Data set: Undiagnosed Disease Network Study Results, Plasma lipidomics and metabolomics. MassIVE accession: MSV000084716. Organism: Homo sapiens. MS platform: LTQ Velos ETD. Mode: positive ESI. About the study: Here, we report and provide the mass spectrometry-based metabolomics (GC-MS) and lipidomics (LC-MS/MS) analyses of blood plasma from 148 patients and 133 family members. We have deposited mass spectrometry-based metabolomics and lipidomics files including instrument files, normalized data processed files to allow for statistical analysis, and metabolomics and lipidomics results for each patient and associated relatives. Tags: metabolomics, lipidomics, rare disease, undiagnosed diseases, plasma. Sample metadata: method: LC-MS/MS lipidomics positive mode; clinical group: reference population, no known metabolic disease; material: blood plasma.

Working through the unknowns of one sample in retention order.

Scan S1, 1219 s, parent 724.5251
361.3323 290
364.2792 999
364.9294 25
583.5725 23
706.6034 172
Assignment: Ion formula probably C41H75NO7P+. A better scan would help confirm this.

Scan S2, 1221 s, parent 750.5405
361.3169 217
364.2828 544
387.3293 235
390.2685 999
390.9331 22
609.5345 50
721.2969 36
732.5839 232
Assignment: Ion formula C43H77NO7P+; adduct and structure open. A better scan would help confirm this.

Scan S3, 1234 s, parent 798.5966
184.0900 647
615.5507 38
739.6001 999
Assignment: Ion formula probably C45H85NO8P+. A better scan would help confirm this.

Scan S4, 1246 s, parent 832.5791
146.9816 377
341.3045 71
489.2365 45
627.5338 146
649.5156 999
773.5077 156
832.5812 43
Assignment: Tentatively the lipid PC 38:4 (C46H84NO8P, [M+Na]+).

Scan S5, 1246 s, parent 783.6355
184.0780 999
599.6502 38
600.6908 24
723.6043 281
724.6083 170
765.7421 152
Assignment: Ion formula probably C45H88N2O6P+. A better scan would help confirm this. Some main peaks are unassigned, so the spectrum may be mixed.

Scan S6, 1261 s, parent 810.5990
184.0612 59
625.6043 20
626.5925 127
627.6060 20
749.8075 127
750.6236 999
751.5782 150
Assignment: Ion formula C46H85NO8P+; adduct and structure open. A better scan would help confirm this.

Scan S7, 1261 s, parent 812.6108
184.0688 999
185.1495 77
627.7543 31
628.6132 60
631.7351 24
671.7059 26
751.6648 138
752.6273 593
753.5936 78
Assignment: Ion formula probably C46H87NO8P+. A better scan would help confirm this. Some main peaks are unassigned, so the spectrum may be mixed.

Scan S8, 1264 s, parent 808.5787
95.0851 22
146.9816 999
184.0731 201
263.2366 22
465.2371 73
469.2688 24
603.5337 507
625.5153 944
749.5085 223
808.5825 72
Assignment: C44H84NNaO8P+; most likely C44H84NO8P as [M+Na]+. No structure assigned.

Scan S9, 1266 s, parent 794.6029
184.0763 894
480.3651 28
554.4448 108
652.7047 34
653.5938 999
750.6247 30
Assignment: Ion formula probably C46H85NO7P+.

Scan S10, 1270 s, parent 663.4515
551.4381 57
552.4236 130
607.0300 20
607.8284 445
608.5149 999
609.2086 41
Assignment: Ion formula C42H64O4P+; adduct and structure open. A better scan would help confirm this. Some main peaks are unassigned, so the spectrum may be mixed.

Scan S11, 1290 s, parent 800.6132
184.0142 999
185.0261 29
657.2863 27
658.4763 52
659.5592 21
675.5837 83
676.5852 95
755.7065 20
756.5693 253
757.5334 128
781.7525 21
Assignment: Ion formula probably C45H87NO8P+. A better scan would help confirm this.

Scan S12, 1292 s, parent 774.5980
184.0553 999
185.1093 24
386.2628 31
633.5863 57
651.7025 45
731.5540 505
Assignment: Ion formula probably C43H85NO8P+. Some main peaks are unassigned, so the spectrum may be mixed.

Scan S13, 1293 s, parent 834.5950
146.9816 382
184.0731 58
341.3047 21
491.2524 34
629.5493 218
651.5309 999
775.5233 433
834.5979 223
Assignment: Ion formula probably C46H86NNaO8P+.

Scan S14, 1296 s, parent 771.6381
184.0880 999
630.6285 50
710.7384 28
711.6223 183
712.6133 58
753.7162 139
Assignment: Probably SM 39:2;O2, C44H87N2O6P, as [M+H]+. A better scan would help confirm this.

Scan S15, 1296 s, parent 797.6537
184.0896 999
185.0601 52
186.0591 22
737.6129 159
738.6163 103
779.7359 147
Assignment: Ion formula probably C46H90N2O6P+. A better scan would help confirm this.
